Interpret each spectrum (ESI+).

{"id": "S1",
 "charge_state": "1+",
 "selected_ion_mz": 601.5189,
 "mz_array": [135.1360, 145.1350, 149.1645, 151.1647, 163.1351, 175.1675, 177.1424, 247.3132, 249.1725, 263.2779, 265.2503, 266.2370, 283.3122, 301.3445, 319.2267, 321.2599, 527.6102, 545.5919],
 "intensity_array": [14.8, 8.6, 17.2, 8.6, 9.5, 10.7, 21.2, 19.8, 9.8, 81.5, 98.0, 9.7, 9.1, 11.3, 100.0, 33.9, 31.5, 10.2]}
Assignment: Best ion formula, uncertain: C39H69O4+. Retention time: 52.5 min.

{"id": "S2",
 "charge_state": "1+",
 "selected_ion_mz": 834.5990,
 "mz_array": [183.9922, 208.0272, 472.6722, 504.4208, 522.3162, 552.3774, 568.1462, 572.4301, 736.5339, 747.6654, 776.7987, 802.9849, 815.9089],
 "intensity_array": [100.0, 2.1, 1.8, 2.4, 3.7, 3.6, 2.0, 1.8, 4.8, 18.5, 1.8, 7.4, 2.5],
 "ann": ["C7H5O4P+•", "", "", "", "", "", "", "", "", "", "", "", ""]}
Assignment: Best ion formula, uncertain: C48H85NO8P+. A better scan would help confirm this. (p = 0.76). Retention time: 51.8 min.

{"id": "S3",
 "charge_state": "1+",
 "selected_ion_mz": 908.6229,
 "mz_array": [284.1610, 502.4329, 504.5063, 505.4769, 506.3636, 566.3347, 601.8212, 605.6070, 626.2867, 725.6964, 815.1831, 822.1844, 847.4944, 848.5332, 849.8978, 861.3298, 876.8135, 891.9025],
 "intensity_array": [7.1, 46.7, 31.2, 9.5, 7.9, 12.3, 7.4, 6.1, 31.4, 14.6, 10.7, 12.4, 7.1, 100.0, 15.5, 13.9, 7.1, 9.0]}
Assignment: Best ion formula, uncertain: C47H91NO13P+. This ion alone may not settle the call. Retention time: 52.3 min.

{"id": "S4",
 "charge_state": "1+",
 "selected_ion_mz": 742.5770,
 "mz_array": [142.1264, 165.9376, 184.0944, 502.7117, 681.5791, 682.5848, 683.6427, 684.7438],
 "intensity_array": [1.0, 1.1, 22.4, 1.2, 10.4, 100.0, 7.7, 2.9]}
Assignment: Best ion formula, uncertain: C42H81NO7P+. A better scan would help confirm this. Retention time: 53.4 min.

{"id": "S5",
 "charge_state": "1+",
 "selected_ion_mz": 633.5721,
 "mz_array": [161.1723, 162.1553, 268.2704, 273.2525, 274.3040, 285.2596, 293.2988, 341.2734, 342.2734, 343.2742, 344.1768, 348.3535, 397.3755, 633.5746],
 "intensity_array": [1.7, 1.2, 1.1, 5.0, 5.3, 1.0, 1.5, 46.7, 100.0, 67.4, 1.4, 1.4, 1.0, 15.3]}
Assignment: Best ion formula, uncertain: C41H75O4+. What was isolated is the M+2 isotope of that ion. Retention time: 52.1 min.

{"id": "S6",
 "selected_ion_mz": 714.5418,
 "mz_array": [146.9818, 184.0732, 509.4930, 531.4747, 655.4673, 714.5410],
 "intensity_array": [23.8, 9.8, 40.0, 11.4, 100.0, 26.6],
 "ann": ["C2H5NaO4P+", "", "C33H65O3+", "C33H64NaO3+", "C35H69NaO7P+ (C3H9N lost)", "C38H78NNaO7P+ (precursor)"]}
Assignment: Likely the lipid PC O-30:0 (C38H78NO7P, [M+Na]+). (p = 0.89). Retention time: 52.8 min.

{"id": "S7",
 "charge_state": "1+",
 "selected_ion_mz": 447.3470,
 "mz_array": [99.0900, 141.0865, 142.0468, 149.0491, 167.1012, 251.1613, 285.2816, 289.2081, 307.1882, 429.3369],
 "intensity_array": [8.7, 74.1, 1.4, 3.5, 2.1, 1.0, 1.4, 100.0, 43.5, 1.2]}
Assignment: Best ion formula, uncertain: C28H47O4+. Some main peaks are unassigned, so the spectrum may be mixed. Retention time: 52.8 min.

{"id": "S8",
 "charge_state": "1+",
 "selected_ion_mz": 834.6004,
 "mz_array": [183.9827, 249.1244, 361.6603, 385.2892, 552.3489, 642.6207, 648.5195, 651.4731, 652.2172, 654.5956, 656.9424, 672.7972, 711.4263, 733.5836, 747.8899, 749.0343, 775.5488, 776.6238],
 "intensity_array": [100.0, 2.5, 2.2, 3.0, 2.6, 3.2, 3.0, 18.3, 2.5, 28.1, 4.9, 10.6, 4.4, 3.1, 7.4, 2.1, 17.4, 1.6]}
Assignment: Best ion formula, uncertain: C48H85NO8P+. A better scan would help confirm this. Retention time: 53.0 min.

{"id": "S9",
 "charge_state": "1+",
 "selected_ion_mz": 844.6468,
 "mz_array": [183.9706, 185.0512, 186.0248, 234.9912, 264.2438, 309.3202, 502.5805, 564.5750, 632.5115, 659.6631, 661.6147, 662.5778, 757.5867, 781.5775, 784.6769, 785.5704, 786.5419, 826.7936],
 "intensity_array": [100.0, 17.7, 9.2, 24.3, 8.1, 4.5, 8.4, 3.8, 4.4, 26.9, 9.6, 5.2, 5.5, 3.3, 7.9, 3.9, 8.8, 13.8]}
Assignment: Best ion formula, uncertain: C47H91NO9P+. A better scan would help confirm this. Retention time: 51.9 min.

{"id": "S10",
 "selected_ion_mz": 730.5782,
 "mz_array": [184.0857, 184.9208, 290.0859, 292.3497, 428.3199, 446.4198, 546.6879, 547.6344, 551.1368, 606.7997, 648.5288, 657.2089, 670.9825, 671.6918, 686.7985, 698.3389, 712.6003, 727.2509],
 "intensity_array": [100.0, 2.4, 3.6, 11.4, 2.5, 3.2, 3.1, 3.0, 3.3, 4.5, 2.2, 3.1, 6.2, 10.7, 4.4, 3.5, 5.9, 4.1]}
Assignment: Best ion formula, uncertain: C41H81NO7P+. A better scan would help confirm this. (p = 0.67). Retention time: 52.3 min.

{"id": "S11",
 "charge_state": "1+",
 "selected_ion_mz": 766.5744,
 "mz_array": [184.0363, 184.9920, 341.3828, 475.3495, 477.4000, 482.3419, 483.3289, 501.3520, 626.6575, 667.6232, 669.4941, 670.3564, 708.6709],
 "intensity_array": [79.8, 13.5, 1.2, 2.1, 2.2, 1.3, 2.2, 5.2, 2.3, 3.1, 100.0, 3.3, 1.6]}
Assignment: Best ion formula, uncertain: C44H81NO7P+. A better scan would help confirm this. Retention time: 51.5 min.

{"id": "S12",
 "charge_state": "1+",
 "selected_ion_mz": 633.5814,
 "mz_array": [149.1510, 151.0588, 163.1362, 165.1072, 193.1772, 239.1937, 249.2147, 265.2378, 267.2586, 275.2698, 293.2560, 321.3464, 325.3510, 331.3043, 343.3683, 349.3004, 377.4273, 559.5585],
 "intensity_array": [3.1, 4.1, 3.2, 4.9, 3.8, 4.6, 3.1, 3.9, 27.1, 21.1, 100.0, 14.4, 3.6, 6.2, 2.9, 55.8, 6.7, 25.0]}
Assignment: Best ion formula, uncertain: C41H77O4+. A better scan would help confirm this. Retention time: 53.4 min.

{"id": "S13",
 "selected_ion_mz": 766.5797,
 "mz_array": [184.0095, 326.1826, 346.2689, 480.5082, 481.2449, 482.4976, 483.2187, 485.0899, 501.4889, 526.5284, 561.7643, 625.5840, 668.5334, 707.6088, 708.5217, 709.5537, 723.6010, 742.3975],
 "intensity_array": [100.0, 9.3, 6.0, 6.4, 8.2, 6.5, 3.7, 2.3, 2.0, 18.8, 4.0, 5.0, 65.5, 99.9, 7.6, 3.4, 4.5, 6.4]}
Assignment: Best ion formula, uncertain: C44H81NO7P+. A better scan would help confirm this. Retention time: 53.5 min.

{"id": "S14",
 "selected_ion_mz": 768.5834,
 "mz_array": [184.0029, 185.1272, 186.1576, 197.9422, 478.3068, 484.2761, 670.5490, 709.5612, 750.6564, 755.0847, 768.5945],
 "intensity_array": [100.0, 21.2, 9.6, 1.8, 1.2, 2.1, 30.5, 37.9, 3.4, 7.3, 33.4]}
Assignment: Best ion formula, uncertain: C44H81NO7P+. What was isolated is the M+2 isotope of that ion. (p = 0.56). Retention time: 51.3 min.

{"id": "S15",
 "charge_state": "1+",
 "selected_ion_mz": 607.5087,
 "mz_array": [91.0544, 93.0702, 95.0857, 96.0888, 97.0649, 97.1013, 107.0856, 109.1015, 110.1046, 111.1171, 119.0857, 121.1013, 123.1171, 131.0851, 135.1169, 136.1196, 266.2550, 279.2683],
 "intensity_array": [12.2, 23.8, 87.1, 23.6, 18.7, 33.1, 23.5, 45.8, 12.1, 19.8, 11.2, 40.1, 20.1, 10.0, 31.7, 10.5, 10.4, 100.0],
 "ann": ["C7H7+", "C7H9+", "C7H11+", "", "C6H9O+", "C7H13+", "C8H11+", "C8H13+", "", "C8H15+", "C9H11+", "C9H13+", "C9H15+", "C10H11+", "C10H15+", "", "", "C19H35O+"]}
Assignment: Best ion formula, uncertain: C41H67O3+. Retention time: 53.0 min.

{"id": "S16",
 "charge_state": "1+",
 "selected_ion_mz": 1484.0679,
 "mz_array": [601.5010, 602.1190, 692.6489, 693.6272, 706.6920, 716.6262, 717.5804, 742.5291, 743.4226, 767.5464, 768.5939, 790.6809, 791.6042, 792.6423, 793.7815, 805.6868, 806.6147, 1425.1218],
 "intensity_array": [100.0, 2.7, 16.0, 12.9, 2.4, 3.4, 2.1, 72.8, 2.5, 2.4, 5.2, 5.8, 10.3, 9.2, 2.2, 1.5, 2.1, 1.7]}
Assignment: Best ion formula, uncertain: C82H153N2O16P2+. This ion alone may not settle the call. Some main peaks are unassigned, so the spectrum may be mixed. Retention time: 52.6 min.

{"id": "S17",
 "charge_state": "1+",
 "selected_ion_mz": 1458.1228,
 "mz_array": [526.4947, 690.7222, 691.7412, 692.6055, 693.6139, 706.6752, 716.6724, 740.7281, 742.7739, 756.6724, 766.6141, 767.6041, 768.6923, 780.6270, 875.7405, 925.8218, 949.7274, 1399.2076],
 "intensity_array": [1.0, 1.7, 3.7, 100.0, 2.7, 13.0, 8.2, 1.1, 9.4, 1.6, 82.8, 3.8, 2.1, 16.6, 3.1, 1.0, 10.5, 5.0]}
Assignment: Best ion formula, uncertain: C80H160N2NaO14P2+. This ion alone may not settle the call. Some main peaks are unassigned, so the spectrum may be mixed. Retention time: 53.0 min.

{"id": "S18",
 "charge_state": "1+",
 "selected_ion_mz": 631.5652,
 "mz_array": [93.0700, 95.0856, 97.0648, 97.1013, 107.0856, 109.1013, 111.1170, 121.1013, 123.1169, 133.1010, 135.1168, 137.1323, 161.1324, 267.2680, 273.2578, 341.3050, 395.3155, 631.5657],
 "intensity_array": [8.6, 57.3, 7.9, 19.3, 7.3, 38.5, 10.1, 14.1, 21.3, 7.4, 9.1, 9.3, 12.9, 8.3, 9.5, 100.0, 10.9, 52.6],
 "ann": ["C7H9+", "C7H11+", "C6H9O+", "C7H13+", "C8H11+", "C8H13+", "C8H15+", "C9H13+", "C9H15+", "C10H13+", "C10H15+", "C10H17+", "C12H17+", "C18H35O+", "C20H33+", "C21H41O3+", "C24H43O4+", "C41H75O4+ (precursor)"]}
Assignment: C41H75O4+; most likely C41H76O5 as [M+H-H2O]+. No structure assigned. (p = 0.91). Retention time: 52.1 min.

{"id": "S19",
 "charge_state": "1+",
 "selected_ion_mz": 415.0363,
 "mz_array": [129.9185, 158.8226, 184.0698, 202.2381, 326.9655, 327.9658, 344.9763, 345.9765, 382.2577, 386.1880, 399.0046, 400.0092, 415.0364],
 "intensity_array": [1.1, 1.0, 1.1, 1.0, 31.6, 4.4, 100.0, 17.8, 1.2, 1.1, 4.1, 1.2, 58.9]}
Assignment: Reads as inorganic or metal-containing ion. (p = 0.80). Retention time: 53.8 min.

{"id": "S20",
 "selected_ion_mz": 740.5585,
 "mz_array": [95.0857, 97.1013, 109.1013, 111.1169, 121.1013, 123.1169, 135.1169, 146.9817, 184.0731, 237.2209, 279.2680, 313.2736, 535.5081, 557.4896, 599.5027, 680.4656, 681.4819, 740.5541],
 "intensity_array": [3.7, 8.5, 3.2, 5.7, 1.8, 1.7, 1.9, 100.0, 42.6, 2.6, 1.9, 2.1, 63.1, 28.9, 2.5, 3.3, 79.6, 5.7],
 "ann": ["", "C7H13+", "", "C8H15+", "", "", "", "C2H5NaO4P+", "", "", "", "", "", "C35H66NaO3+", "", "", "C37H71NaO7P+ (C3H9N lost)", "C40H80NNaO7P+ (precursor)"]}
Assignment: A weak lead: PC O-32:1, C40H80NO7P, [M+Na]+. (p = 0.54). Retention time: 53.2 min.

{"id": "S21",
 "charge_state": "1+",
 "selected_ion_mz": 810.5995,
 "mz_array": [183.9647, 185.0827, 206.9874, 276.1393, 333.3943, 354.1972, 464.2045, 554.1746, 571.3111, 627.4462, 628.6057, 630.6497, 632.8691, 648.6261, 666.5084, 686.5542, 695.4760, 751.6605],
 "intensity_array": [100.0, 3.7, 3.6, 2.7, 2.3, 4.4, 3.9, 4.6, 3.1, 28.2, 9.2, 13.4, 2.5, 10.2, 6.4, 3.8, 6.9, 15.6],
 "ann": ["C2H3NO7P+", "", "", "", "", "", "", "", "", "", "C42H78NO2+", "", "", "C42H82NO3+", "C35H73NO8P+", "", "", ""]}
Assignment: Likely the lipid PC 38:4 (C46H85NO8P, [M]+). (p = 0.71). Retention time: 52.8 min.

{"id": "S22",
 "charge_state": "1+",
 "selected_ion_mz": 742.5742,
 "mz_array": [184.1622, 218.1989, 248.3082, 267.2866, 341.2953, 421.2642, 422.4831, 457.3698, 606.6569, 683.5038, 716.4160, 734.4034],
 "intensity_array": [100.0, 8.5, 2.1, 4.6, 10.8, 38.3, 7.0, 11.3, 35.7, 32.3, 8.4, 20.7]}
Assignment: Best ion formula, uncertain: C42H81NO7P+. A better scan would help confirm this. Some main peaks are unassigned, so the spectrum may be mixed. Retention time: 51.4 min.

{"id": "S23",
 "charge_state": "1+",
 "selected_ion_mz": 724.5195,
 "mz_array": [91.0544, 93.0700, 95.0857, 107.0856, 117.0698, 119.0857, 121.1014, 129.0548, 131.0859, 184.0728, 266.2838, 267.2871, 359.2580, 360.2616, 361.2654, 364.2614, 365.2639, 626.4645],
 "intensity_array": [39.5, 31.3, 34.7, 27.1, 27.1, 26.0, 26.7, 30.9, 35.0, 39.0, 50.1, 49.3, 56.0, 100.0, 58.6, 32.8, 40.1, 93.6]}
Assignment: Best ion formula, uncertain: C41H73NO7P+. Likely class: Glycerophospholipids. What was isolated is the M+2 isotope of that ion. (p = 0.87). Retention time: 51.4 min.

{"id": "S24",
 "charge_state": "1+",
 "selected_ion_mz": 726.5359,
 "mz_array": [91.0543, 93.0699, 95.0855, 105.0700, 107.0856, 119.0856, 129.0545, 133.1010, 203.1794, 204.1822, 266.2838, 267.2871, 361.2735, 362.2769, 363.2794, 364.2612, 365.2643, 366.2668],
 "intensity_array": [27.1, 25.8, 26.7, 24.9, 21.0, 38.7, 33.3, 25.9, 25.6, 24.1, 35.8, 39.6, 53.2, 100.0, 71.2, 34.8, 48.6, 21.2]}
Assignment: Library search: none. No confident formula. Low-mass fragments fit 133.1010 C10H13+, 119.0856 C9H11+, 107.0856 C8H11+, 105.0700 C8H9+, 95.0855 C7H11+, 93.0699 C7H9+, 91.0543 C7H7+. Commonly read as 91.0543 (benzyl or tropylium), though other structures fit. Retention time: 53.7 min.

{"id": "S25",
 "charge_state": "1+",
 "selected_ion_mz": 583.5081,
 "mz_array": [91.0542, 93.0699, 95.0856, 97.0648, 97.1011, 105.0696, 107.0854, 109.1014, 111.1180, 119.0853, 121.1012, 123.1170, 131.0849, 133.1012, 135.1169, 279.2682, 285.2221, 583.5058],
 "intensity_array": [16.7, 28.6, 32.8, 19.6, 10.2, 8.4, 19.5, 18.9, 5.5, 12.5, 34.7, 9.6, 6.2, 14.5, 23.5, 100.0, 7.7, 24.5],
 "ann": ["C7H7+", "C7H9+", "C7H11+", "C6H9O+", "C7H13+", "C8H9+", "C8H11+", "C8H13+", "", "C9H11+", "C9H13+", "C9H15+", "C10H11+", "C10H13+", "C10H15+", "C19H35O+", "C20H29O+", "C39H67O3+ (precursor)"]}
Assignment: Best ion formula, uncertain: C39H67O3+. (p = 0.51). Retention time: 53.8 min.

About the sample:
Source: Homo sapiens
MS platform: LTQ Orbitrap Velos
Study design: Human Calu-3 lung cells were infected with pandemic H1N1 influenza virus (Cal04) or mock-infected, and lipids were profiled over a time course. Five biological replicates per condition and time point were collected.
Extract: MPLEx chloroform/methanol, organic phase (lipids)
Treatment: mock infection
Material: cultured lung cells, lipid extract
Method: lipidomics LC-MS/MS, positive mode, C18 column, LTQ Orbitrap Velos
Time: 36 h
Strain: Calu-3
Study: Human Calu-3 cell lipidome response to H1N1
Tags: omics, lipidomics, H7N9
